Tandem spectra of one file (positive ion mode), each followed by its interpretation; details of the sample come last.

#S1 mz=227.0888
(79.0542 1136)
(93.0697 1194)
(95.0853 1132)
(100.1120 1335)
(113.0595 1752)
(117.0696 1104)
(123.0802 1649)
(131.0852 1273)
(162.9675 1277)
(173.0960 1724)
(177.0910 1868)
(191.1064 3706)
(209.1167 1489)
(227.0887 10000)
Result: The ion is C9H16NaO5+. This ion alone may not settle the call. Retention time: 232 s.

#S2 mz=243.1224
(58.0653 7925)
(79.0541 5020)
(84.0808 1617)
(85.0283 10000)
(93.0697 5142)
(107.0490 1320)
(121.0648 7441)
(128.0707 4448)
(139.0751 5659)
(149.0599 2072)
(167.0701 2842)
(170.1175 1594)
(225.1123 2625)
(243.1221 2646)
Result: Mass differences fit H2O to 225.1123. By mass alone: 170.1175 C9H16NO2+, 121.0648 C8H9O+, 107.0490 C7H7O+, 93.0697 C7H9+, 85.0283 C4H5O2+, 84.0808 C5H10N+, 79.0541 C6H7+, 58.0653 C3H8N+. Commonly read as 84.0808 (lysine or pipecolate immonium), though other structures fit. Retention time: 236 s.

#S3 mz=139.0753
(55.9347 465)
(56.9351 316)
(56.9425 363)
(72.9372 380)
(79.0541 618) "C6H7+ (loss of C2H4O2)"
(91.0541 520) "C7H7+ (loss of CH4O2)"
(93.0699 1339) "C7H9+ (loss of CH2O2)"
(93.0785 281)
(95.0490 544) "C6H7O+ (loss of C2H4O)"
(97.0647 1016) "C6H9O+ (loss of C2H2O)"
(111.0798 448) "C7H11O+ (loss of CO)"
(131.9741 405)
(139.0754 10000) "C8H11O2+ precursor"
Result: Likely formula C8H10O2 ([M+H]+, ion C8H11O2+). Estimated probability 0.84. Retention time: 231 s.

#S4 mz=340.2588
(69.0699 1791) "C5H9+"
(79.0541 723) "C6H7+"
(96.0806 4858) "C6H10N+"
(97.0645 326) "C6H9O+"
(113.1072 2150) "C6H13N2+"
(114.0913 6113) "C6H12NO+"
(209.1645 4766) "C12H21N2O+"
(226.1905 706) "C12H24N3O+"
(227.1752 1544) "C12H23N2O2+"
(322.2483 5835) "C18H32N3O2+ (loss of H2O)"
(340.2588 10000) "C18H34N3O3+ precursor"
Result: [M+H]+ of C18H33N3O3, probably O=C1CCCCCNC(=O)CCCCCNC(=O)CCCCCN1. Estimated probability 0.75. Retention time: 232 s.
Ranked candidates for C18H33N3O3 [M+H]+: O=C1CCCCCNC(=O)CCCCCNC(=O)CCCCCN1 0.75; other 0.25

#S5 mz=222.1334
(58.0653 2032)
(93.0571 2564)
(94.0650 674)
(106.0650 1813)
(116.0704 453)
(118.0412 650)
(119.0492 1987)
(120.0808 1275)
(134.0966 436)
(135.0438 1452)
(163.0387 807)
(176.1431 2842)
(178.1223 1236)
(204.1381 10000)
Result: The ion is C9H20NO5+. This scan alone may not settle the call. Retention time: 229 s.

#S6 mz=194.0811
(58.0652 2073) "C3H8N+"
(59.0492 1274) "C3H7O+"
(76.0391 10000) "C2H6NO2+"
(91.0663 3674)
(107.0490 1560) "C7H7O+ (loss of C3H5NO2)"
(135.0438 6929) "C8H7O2+ (loss of C2H5NO)"
(170.9730 621)
(194.0801 553) "C10H12NO3+ precursor"
Result: [M+H]+ of C10H11NO3, probably Phenylacetylglycine, O=C(O)CNC(=O)Cc1ccccc1. Estimated probability 0.85. Retention time: 231 s.
Ranked candidates for C10H11NO3 [M+H]+: Phenylacetylglycine, O=C(O)CNC(=O)Cc1ccccc1 0.85; other 0.15

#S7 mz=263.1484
(79.0542 1725) "C6H7+"
(93.0698 1613) "C7H9+"
(95.0492 2515) "C6H7O+"
(95.0855 1443) "C7H11+"
(117.0696 3552) "C9H9+"
(123.0802 4558) "C8H11O+"
(131.0854 4758) "C10H11+"
(149.0963 3154) "C10H13O+"
(151.0752 2285) "C9H11O2+"
(159.0801 3359) "C11H11O+"
(177.0908 10000) "C11H13O2+ (loss of CH10O4)"
(195.1010 4824) "C11H15O3+ (loss of CH8O3)"
(213.1118 6123) "C11H17O4+ (loss of CH6O2)"
(227.1270 5093) "C12H19O4+ (loss of 2 H2O)"
Result: Likely formula C12H22O6 ([M+H]+, ion C12H23O6+). Estimated probability 0.90. Retention time: 235 s.

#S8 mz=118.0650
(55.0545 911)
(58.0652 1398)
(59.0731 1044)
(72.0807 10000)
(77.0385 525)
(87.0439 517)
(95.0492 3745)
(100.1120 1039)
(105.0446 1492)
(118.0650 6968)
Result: The ion is C8H8N+. Retention time: 239 s.

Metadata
Organism: Mus musculus
Acquired on: Q Exactive
Study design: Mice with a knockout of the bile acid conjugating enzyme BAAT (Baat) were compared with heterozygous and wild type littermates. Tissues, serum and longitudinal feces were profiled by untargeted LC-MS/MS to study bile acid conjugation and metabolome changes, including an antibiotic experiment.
Extract: 70% methanol
Material: blood serum
Title: BAAT knockout mouse metabolome
MassIVE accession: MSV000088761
